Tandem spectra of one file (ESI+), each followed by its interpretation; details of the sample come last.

add_spectrum(Id="F1", PrecMz=876.7983, Ce=20, peak_mz=np.array([876.7946,605.5311,604.5596,604.5323,603.5284,579.5135,578.5189,577.5173,265.2535]), int=np.array([78,58,135,150,433,100,406,999,73]), ion=["precursor","","","","","","","C37H69O4+","C18H33O+"])
ID: Ion formula probably C55H106NO6+. Eluted at 9.3 min.

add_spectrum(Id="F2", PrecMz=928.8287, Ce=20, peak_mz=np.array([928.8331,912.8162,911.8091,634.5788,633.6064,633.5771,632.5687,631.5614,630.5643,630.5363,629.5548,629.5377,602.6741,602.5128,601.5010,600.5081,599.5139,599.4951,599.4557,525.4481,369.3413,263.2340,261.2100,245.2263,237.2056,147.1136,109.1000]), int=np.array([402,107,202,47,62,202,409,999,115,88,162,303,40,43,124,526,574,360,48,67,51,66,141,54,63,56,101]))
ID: Ion formula C59H110NO6+; adduct and structure open. Eluted at 9.4 min.

add_spectrum(Id="F3", PrecMz=876.7986, Ce=20, peak_mz=np.array([876.8045,661.3740,605.5589,604.5459,604.5109,603.5508,603.5245,602.4976,579.5449,579.5163,579.4973,578.5190,577.5186,576.4977,575.4846]), int=np.array([99,103,112,121,125,123,261,57,94,85,46,269,999,59,58]), ion=["precursor","","","C39H72O4+•","","","C38H69NO4+•","","","","C36H67O5+","","C37H69O4+","C36H66NO4+",""])
ID: Ion formula C55H106NO6+; adduct and structure open. Likely class: Glycerolipids. A better scan would help confirm this. Eluted at 9.4 min.

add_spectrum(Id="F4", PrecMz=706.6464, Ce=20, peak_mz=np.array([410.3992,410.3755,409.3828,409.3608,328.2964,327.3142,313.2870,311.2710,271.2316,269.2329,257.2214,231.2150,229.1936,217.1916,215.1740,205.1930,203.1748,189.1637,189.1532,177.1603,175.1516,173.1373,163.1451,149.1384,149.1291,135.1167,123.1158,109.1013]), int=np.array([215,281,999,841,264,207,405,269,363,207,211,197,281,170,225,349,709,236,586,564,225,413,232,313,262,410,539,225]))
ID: Ion formula probably C48H84NO2+. Much of the strong signal is not assigned to this ion. Eluted at 9.4 min.

add_spectrum(Id="F5", PrecMz=680.6331, Ce=20, peak_mz=np.array([530.4816,522.7303,384.3806,384.3577,383.3668,383.3415,302.2798,203.1788,174.1254,163.1544,161.1442,149.1317,147.1171,111.1159,109.1040,107.0895]), int=np.array([84,51,91,184,999,259,49,100,173,47,42,87,63,50,41,58]), ion=["","","","","C28H47+","","","C15H23+","","","","C11H17+","C11H15+","C8H15+","",""])
ID: [M+NH4]+ of C46H78O2; probably SE 28:1/18:2, CCCCCC=CCC=CCCCCCCCC(=O)OC1CCC2(C)C(=CCC3C2CCC2(C)C(C(C)CCC(C)C(C)C)CCC32)C1 or a near isomer. Likely class: Steroids and steroid derivatives. Eluted at 9.4 min.
Chance of each structure for C46H78O2 [M+NH4]+: CCCCCC=CCC=CCCCCCCCC(=O)OC1CCC2(C)C(=CCC3C2CCC2(C)C(C(C)CCCCC(C)C)CCC32)C1: 15%; SE 28:1/18:2, CCCCCC=CCC=CCCCCCCCC(=O)OC1CCC2(C)C(=CCC3C2CCC2(C)C(C(C)CCC(C)C(C)C)CCC32)C1: 12%; CCC=CCC=CCCCCCCCCCC(=O)OC1CCC2(C)C(=CCC3C2CCC2(C)C(C(C)CCC(CC)C(C)C)CCC32)C1: 10%; CCCCCCC=CC=CCCCCCCCC(=O)OC1CCC2(C)C(=CCC3C2CCC2(C)C(C(C)CCC(C)C(C)C)CCC32)C1: 6%; none of these: 57%

add_spectrum(Id="F6", PrecMz=876.7944, Ce=20, peak_mz=np.array([606.5492,605.5514,605.5327,604.5497,604.5170,603.5312,580.5476,580.5178,579.5239,578.5240,577.5139,576.4899,575.5035,265.2527,239.2407,165.1564,111.1158]), int=np.array([51,475,234,164,69,544,109,45,407,509,999,146,52,53,52,62,54]), ion=["C38H72NO4+","C39H73O4+","","C35H74NO6+","","C39H71O4+","","","","","","","C37H67O4+","C18H33O+","","","C8H15+"])
ID: Ion formula C55H106NO6+; adduct and structure open. Likely class: Glycerolipids. A better scan would help confirm this. Eluted at 9.4 min.

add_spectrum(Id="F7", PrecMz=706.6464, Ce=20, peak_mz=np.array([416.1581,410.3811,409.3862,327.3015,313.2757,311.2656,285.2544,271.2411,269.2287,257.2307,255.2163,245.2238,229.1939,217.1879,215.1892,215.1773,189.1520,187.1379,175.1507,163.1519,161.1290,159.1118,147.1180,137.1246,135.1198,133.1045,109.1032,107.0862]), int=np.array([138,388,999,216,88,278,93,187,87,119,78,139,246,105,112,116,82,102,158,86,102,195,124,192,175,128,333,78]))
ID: Ion formula probably C48H84NO2+. A better scan would help confirm this. Eluted at 9.4 min.

add_spectrum(Id="F8", PrecMz=878.8114, Ce=20, peak_mz=np.array([878.8057,606.5800,606.5462,605.5524,604.5419,604.5151,581.5107,580.5374,579.5317,578.5191,577.5145,551.4966,239.2362]), int=np.array([175,46,265,834,49,52,45,259,734,413,999,86,54]), ion=["","C39H76NO3+","C38H72NO4+","C39H73O4+","","","C36H69O5+","","C37H71O4+","","","","C16H31O+"])
ID: Ion formula C55H108NO6+; adduct and structure open. Likely class: Glycerolipids. Eluted at 9.4 min.

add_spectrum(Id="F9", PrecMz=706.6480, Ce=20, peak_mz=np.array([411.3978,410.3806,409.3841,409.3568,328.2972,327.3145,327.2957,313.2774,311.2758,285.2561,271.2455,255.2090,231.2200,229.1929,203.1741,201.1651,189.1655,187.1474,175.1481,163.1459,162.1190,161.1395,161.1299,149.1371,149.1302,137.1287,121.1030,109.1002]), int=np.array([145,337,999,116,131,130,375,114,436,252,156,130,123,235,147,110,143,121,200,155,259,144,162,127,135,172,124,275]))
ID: Ion formula probably C48H84NO2+. A better scan would help confirm this. Eluted at 9.4 min.

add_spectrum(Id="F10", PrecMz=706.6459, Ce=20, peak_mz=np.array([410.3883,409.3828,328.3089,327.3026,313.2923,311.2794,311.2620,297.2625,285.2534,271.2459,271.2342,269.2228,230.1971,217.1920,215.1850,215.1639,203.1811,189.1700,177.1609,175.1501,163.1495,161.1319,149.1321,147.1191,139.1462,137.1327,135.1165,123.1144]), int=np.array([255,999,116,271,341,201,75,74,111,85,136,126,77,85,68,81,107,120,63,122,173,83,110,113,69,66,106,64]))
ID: C48H84NO2+; most likely C48H80O2 as [M+NH4]+. No structure assigned. Eluted at 9.4 min.

add_spectrum(Id="F11", PrecMz=706.6459, Ce=20, peak_mz=np.array([411.3741,410.3835,410.2199,409.3817,327.3118,327.2934,313.3023,313.2867,312.2669,311.2859,311.2695,286.2621,271.2386,229.1982,215.1756,189.1582,187.1537,175.1466,173.1436,173.1263,163.1525,161.1334,159.1130,145.0893,135.1184,133.0996,109.0993,107.0915]), int=np.array([76,192,109,999,129,192,94,96,122,80,140,71,89,117,113,86,98,82,64,95,65,130,58,64,61,122,120,74]), ion=["","","","C30H49+","","C23H37N+•","","","C22H34N+","","","","","","","","","","","","","C12H17+","","","","","",""])
ID: C48H84NO2+; most likely C48H80O2 as [M+NH4]+. No structure assigned. Eluted at 9.4 min.
Chance of each structure for C48H80O2 [M+NH4]+: C=C(C)C1CCC2(C)CCC3(C)C(CCC4C5(C)CCC(OC(=O)CCCCCCCC=CCC=CCCCCC)C(C)(C)C5CCC43C)C12: 9%; CCCCCC=CCC=CCC=CCC=CCCCC(=O)OC1CCC2(C)C(CCC3C2CCC2(C)C(C(C)CCC(C)C(C)C)CCC32)C1: 8%; C=C(CCC(C)C1CCC2(C)C3CCC4C(C)C(OC(=O)CCCCCCCC=CCC=CCCCCC)CCC45CC35CCC12C)C(C)C: 7%; CCCCCC=CCC=CCCCCCCCC(=O)OC1CCC2(C)C(CCC3(C)C2CC=C2C4CC(C)(C)CCC4(C)CCC23C)C1(C)C: 5%; CCCCCC=CCC=CCCCCCCCC(=O)OC1CCC2(C)C(CCC3(C)C2CC=C2C4C(C)C(C)CCC4(C)CCC23C)C1(C)C: 5%; none of these: 66%

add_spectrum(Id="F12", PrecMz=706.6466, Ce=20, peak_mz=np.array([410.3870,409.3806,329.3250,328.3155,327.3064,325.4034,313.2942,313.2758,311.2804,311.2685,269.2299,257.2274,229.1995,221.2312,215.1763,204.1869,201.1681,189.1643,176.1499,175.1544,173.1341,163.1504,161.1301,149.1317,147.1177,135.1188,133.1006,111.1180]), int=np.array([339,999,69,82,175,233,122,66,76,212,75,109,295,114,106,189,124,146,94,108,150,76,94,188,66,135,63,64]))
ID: [M+NH4]+ of C48H80O2; a weak lead is SE 28:1/20:3, CCCCCC=CCC=CCC=CCCCCCCC(=O)OC1CCC2(C)C(=CCC3C2CCC2(C)C(C(C)CCC(C)C(C)C)CCC32)C1 or something close to it. Eluted at 9.5 min.

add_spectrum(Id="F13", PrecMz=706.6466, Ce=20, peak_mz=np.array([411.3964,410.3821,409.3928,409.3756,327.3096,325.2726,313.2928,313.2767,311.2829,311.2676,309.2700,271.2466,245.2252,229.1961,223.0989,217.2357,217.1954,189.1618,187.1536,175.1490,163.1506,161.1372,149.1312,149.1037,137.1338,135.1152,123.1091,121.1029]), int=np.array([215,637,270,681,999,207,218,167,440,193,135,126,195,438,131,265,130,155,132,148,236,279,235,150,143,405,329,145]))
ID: Ion formula probably C48H84NO2+. Much of the strong signal is not assigned to this ion. Eluted at 9.5 min.

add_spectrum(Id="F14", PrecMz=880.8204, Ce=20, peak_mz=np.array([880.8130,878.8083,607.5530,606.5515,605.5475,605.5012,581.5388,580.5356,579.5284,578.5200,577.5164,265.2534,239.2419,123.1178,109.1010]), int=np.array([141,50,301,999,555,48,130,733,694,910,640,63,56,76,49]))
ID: Ion formula C55H108NO6+; adduct and structure open. What was isolated is the M+2 isotope of that ion. Eluted at 9.5 min.

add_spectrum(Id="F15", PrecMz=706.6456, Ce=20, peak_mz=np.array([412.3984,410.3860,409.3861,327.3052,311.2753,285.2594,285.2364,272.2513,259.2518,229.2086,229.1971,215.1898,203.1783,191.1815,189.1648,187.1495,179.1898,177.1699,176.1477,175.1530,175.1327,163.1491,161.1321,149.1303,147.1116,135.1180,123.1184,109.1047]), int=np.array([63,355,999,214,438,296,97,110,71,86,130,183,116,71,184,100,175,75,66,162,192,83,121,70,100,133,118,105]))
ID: Ion formula probably C48H84NO2+. A better scan would help confirm this. Eluted at 9.5 min.

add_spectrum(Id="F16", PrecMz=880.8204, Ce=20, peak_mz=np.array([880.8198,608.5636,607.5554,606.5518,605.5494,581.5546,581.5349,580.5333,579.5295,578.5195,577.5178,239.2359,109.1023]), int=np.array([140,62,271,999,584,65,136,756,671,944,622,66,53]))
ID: Ion formula C55H108NO6+; adduct and structure open. What was isolated is the M+2 isotope of that ion. Eluted at 9.5 min.

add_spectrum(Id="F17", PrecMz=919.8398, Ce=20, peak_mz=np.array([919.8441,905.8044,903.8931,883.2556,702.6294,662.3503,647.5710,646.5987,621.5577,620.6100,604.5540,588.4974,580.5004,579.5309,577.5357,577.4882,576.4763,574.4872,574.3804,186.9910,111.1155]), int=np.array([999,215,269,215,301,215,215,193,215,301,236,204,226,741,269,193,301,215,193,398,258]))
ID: Ion formula C57H111N2O6+; adduct and structure open. This ion alone may not settle the call. Eluted at 9.5 min.

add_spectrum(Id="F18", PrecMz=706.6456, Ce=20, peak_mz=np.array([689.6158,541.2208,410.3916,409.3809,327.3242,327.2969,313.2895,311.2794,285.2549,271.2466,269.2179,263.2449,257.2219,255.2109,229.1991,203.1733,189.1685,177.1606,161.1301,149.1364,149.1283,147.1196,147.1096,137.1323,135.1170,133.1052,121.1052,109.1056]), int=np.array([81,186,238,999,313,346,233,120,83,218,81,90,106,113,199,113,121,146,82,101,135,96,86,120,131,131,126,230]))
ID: C48H84NO2+; most likely C48H80O2 as [M+NH4]+. No structure assigned. Eluted at 9.5 min.

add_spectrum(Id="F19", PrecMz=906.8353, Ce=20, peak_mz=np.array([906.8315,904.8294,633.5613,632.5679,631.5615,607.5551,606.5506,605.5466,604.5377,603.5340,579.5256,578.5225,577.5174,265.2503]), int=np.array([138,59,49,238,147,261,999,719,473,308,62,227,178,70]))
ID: Ion formula C57H110NO6+; adduct and structure open. What was isolated is the M+2 isotope of that ion. Eluted at 9.5 min.

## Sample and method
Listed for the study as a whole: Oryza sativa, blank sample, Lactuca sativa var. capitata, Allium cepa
MS platform: Waters Xevo G2 Q-Tof
This injection: tissue: fruit storage parenchyma(fruit flesh); organism: Persea americana
Dataset: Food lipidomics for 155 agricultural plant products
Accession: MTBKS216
